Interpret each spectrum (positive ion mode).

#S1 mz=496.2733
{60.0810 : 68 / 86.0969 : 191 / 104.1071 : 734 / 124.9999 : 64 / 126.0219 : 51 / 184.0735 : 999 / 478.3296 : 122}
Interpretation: Ranked ion formulas (unconfirmed): C26H42NO6S+ (83% of fragment height). If right, neutral C26H41NO6S, [M+H]+. Under C26H42NO6S+: assigned ions: 126.0219 C2H8NO3S+, 104.1071 C5H14NO+, 86.0969 C5H12N+, 60.0810 C3H10N+. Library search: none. The spectrum may be mixed. tR 132 s. Collision energy 30.

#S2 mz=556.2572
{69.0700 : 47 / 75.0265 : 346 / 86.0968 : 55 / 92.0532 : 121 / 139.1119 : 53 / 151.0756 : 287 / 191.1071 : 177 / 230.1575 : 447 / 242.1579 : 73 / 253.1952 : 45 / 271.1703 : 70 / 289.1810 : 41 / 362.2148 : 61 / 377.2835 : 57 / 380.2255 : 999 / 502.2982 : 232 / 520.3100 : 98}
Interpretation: C27H42NO9S+; most likely C27H41NO9S as [M+H]+. No structure assigned. Confidence 0.83. tR 139 s. Collision energy 30.
Peaks:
  380.2255 = C21H34NO3S+
  362.2148 = C21H32NO2S+
  289.1810 = C18H25O3+
  271.1703 = C18H23O2+
  253.1952 = C19H25+
  242.1579 = C13H24NOS+
  230.1575 = C12H24NOS+
  191.1071 = C12H15O2+
  151.0756 = C9H11O2+
  139.1119 = C9H15O+
  92.0532 = C3H10NS+
  86.0968 = C5H12N+
  75.0265 = C3H7S+
  69.0700 = C5H9+
Possible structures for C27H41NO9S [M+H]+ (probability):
  CSCCNC(=O)C(C)CCCC1(C)CCc2cc(OC3OC(C(=O)O)C(O)C(O)C3O)c(C)c(C)c2O1 (in silico) 0.16
  none of these 0.84

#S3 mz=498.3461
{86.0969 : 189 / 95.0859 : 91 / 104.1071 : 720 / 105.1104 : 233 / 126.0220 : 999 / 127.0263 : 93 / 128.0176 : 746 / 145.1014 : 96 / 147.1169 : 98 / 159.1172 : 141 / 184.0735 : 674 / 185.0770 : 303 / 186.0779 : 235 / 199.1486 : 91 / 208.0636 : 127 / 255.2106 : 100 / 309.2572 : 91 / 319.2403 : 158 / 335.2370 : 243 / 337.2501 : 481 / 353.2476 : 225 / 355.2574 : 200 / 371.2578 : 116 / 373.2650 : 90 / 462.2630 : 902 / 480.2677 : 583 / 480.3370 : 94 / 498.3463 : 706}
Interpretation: Best ion formula, uncertain: C24H51NO7P+. What was isolated is the M+2 isotope of that ion. The spectrum may be mixed. tR 140 s. Collision energy 30.

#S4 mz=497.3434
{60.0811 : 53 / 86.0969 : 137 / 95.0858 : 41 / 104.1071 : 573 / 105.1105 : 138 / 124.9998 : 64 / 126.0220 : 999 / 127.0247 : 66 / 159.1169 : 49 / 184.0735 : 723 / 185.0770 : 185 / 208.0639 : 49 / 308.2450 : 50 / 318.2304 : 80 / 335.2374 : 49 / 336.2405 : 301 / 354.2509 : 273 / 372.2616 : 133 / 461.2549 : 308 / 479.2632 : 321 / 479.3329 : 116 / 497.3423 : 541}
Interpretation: Composition C24H51NO7P+; not identified further. What was isolated is the M+1 isotope of that ion. tR 141 s. Collision energy 30.

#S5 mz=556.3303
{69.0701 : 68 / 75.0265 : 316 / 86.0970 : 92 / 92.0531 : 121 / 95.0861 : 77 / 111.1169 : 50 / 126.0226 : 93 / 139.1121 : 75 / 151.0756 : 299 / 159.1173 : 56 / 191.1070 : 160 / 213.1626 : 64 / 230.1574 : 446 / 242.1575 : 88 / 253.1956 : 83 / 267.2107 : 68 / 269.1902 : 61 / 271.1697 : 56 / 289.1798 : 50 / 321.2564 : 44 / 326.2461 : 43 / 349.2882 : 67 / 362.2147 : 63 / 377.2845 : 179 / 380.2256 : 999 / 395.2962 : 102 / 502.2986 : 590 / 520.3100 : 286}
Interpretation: C29H50NO7S+; most likely C29H49NO7S as [M+H]+. No structure assigned. Likely class: Steroids and steroid derivatives. Confidence 0.83. The spectrum may be mixed. tR 142 s. Collision energy 30.
Peaks:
  520.3100 = C29H46NO5S+
  502.2986 = C29H44NO4S+
  380.2256 = C21H34NO3S+
  377.2845 = C27H37O+
  362.2147 = C21H32NO2S+
  289.1798 = C18H25O3+
  271.1697 = C18H23O2+
  269.1902 = C19H25O+
  267.2107 = C20H27+
  253.1956 = C19H25+
  242.1575 = C13H24NOS+
  230.1574 = C12H24NOS+
  191.1070 = C12H15O2+
  159.1173 = C12H15+
  151.0756 = C9H11O2+
  139.1121 = C9H15O+
  126.0226 = C2H8NO3S+
  111.1169 = C8H15+
  95.0861 = C7H11+
  92.0531 = C3H10NS+
  86.0970 = C5H12N+
  75.0265 = C3H7S+
  69.0701 = C5H9+

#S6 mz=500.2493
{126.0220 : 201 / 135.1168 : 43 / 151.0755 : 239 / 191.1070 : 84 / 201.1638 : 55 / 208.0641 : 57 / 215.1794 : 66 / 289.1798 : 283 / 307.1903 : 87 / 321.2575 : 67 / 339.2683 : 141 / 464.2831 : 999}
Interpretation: Composition C24H38NO10+; not identified further. A better scan would help confirm this. Much of the strong signal is not assigned to this ion. The spectrum may be mixed. tR 142 s. Collision energy 30.

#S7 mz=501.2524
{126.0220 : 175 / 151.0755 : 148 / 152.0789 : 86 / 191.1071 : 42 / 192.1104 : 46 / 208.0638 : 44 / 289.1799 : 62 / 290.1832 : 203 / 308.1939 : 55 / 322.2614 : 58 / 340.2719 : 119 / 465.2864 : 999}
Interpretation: Composition C24H38NO10+; not identified further. What was isolated is the M+1 isotope of that ion. The spectrum may be mixed. tR 143 s. Collision energy 30.

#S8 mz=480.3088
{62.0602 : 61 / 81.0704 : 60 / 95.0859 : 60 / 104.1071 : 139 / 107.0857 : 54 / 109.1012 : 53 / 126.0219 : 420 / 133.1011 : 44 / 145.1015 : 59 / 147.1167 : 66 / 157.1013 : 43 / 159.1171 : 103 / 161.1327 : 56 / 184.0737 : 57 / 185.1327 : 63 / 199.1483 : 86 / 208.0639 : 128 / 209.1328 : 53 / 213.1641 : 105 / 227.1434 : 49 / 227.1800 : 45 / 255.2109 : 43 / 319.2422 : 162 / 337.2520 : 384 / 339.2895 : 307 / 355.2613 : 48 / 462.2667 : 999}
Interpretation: Composition C23H47NO7P+; not identified further. tR 144 s. Collision energy 30.

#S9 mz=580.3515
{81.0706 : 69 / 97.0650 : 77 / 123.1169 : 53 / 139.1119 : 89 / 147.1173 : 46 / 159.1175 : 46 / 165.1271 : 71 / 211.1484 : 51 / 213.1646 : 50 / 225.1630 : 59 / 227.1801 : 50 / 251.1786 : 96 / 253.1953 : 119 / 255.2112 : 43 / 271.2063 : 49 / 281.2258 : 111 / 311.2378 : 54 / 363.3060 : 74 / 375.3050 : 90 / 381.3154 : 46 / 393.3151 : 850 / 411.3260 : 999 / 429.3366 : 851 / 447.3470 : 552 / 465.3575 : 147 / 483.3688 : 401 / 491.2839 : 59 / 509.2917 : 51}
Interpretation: C28H54NO9S+; most likely C28H50O9S as [M+NH4]+. No structure assigned. tR 146 s. Collision energy 30.

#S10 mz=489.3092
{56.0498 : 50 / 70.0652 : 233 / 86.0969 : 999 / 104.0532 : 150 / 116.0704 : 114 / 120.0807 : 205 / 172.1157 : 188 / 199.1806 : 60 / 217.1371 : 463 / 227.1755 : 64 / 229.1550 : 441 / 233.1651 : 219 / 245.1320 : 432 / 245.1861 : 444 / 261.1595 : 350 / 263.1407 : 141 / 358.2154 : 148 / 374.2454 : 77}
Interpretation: C26H41N4O5+; most likely C26H40N4O5 as [M+H]+. No structure assigned. A better scan would help confirm this. Confidence 0.77. tR 149 s. Collision energy 30.
Peaks:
  358.2154 = C23H26N4+•
  261.1595 = C15H21N2O2+
  245.1861 = C12H25N2O3+
  245.1320 = C19H17+
  233.1651 = C14H21N2O+
  229.1550 = C11H21N2O3+
  227.1755 = C12H23N2O2+
  199.1806 = C11H23N2O+
  120.0807 = C8H10N+
  116.0704 = C5H10NO2+
  86.0969 = C5H12N+
  70.0652 = C4H8N+
  56.0498 = C3H6N+

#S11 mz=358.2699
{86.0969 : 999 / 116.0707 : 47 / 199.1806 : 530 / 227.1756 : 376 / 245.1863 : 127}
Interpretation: C18H36N3O4+; most likely C18H35N3O4 as [M+H]+. No structure assigned. Confidence 0.99. tR 151 s. Collision energy 30.
Peaks:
  245.1863 = C12H25N2O3+
  227.1756 = C12H23N2O2+
  199.1806 = C11H23N2O+
  116.0707 = C5H10NO2+
  86.0969 = C5H12N+
Possible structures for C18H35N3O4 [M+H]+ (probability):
  Leu-leu-leu, CC(C)CC(N)C(=O)NC(CC(C)C)C(=O)NC(CC(C)C)C(=O)O 0.15
  Ile-Ile-Ile, CCC(C)C(N)C(=O)NC(C(=O)NC(C(=O)O)C(C)CC)C(C)CC 0.04
  none of these 0.81

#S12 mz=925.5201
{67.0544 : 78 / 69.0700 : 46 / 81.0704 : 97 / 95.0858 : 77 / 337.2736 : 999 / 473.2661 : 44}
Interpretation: [M+H]+ of C45H82O15P2; a weak lead is CCCCCC=CCC=CCCCCCCCC(=O)OCC(O)COP(=O)(O)OCC(O)COP(=O)(O)OCC(O)COC(=O)CCCCCCCC=CCC=CCCCCC or something close to it. Confidence 0.69. tR 157 s. Collision energy 30.
Peaks:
  473.2661 = C24H42O7P+
  337.2736 = C21H37O3+
  95.0858 = C7H11+
  81.0704 = C6H9+
  69.0700 = C5H9+
  67.0544 = C5H7+
Possible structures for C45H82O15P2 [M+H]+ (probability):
  CCCCCC=CCC=CCCCCCCCC(=O)OCC(O)COP(=O)(O)OCC(O)COP(=O)(O)OCC(O)COC(=O)CCCCCCCC=CCC=CCCCCC 0.69
  none of these 0.31

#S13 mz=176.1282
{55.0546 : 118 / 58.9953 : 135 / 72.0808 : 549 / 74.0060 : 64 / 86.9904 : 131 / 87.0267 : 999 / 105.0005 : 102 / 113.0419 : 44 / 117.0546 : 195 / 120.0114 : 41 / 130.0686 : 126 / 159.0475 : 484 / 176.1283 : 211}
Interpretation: Low-mass fragments fit 117.0546 C5H9O3+, 72.0808 C4H10N+, 55.0546 C4H7+. No confident formula. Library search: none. The spectrum may be mixed. tR 157 s. Collision energy 30.

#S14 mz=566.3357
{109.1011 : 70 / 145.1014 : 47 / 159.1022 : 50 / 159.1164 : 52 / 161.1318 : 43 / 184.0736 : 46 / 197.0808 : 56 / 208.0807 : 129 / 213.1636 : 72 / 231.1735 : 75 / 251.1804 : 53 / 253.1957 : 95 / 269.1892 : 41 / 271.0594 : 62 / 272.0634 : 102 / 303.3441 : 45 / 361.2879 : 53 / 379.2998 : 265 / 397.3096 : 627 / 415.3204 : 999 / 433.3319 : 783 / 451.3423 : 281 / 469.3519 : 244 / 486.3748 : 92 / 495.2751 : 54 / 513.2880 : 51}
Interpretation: C27H52NO9S+; most likely C27H48O9S as [M+NH4]+. No structure assigned. tR 157 s. Collision energy 30.

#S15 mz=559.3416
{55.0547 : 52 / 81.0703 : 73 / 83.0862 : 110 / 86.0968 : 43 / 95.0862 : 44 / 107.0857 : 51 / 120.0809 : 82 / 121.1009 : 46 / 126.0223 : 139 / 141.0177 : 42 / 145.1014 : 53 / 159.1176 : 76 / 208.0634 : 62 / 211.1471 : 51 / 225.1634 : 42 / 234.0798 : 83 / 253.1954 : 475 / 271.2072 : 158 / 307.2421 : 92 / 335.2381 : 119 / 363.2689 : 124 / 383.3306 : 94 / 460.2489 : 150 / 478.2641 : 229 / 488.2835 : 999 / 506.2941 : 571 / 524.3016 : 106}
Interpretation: Low-mass fragments fit 145.1014 C11H13+, 120.0809 C8H10N+, 107.0857 C8H11+, 81.0703 C6H9+, 55.0547 C4H7+. No confident formula. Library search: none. tR 159 s. Collision energy 30.

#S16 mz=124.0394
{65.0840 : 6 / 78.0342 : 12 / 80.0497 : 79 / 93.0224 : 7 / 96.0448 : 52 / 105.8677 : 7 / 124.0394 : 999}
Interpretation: Likely nicotinic acid, O=C(O)c1cccnc1 (C6H5NO2, [M+H]+). Confidence 0.73. tR 160 s. Collision energy 30.
Peaks:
  124.0394 = precursor
  96.0448 = C5H6NO+
  80.0497 = C5H6N+
  78.0342 = C5H4N+
Possible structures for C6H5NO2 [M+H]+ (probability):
  nicotinic acid, O=C(O)c1cccnc1 0.73
  Isonicotinic acid, O=C(O)c1ccncc1 0.07
  1,4-dihydrofuro[3,4-b]pyrrol-6-one, O=C1OCc2cc[nH]c21 0.03
  none of these 0.17

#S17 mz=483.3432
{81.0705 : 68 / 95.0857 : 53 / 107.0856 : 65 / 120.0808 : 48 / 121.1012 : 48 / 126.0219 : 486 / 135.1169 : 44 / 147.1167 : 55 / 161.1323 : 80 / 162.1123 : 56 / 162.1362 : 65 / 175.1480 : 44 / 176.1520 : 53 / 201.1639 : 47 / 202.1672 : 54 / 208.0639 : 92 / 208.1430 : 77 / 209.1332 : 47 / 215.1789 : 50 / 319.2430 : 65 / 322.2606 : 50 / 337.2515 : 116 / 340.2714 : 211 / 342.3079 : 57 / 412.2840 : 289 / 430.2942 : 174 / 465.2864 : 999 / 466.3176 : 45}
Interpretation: Composition C26H47N2O6+; not identified further. Another ion of the same compound would help confirm this. tR 162 s. Collision energy 30.

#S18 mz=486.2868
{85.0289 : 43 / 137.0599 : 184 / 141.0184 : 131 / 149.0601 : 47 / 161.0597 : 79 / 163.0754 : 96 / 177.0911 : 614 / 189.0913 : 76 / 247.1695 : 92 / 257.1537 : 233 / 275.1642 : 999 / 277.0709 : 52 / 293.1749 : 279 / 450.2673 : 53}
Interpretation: Best ion formula, uncertain: C25H44NO6S+. A better scan would help confirm this. Confidence 0.79. The spectrum may be mixed. tR 165 s. Collision energy 30.
Peaks:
  450.2673 = C25H40NO4S+
  293.1749 = C17H25O4+
  275.1642 = C17H23O3+
  257.1537 = C17H21O2+
  247.1695 = C16H23O2+
  189.0913 = C12H13O2+
  177.0911 = C11H13O2+
  163.0754 = C10H11O2+
  161.0597 = C10H9O2+
  149.0601 = C9H9O2+
  141.0184 = C6H5O4+
  137.0599 = C8H9O2+
  85.0289 = C4H5O2+

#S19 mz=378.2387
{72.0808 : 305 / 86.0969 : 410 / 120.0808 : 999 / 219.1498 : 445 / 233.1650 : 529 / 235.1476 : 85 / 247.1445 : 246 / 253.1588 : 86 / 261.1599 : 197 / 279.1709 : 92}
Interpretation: Best ion formula, uncertain: C20H32N3O4+. This spectrum alone may not be enough to confirm it. Confidence 0.80. tR 166 s. Collision energy 30.
Peaks:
  279.1709 = C15H23N2O3+
  261.1599 = C15H21N2O2+
  253.1588 = C18H21O+
  247.1445 = C14H19N2O2+
  235.1476 = C18H19+
  233.1650 = C14H21N2O+
  219.1498 = C13H19N2O+
  120.0808 = C8H10N+
  86.0969 = C5H12N+
  72.0808 = C4H10N+
Possible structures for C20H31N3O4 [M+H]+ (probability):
  Val-Leu-Phe, CC(C)CC(NC(=O)C(N)C(C)C)C(=O)NC(Cc1ccccc1)C(=O)O 0.13
  Val-Ile-Phe, CCC(C)C(NC(=O)C(N)C(C)C)C(=O)NC(Cc1ccccc1)C(=O)O 0.06
  none of these 0.81

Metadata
Mass spectrometer: Thermo Q Exactive HF hybrid Orbitrap
Sample: run type: pooled QC; material: Feces; chromatography: HILIC; XBridge BEH Amide (100 x 2.1mm,2.5um)
Dataset: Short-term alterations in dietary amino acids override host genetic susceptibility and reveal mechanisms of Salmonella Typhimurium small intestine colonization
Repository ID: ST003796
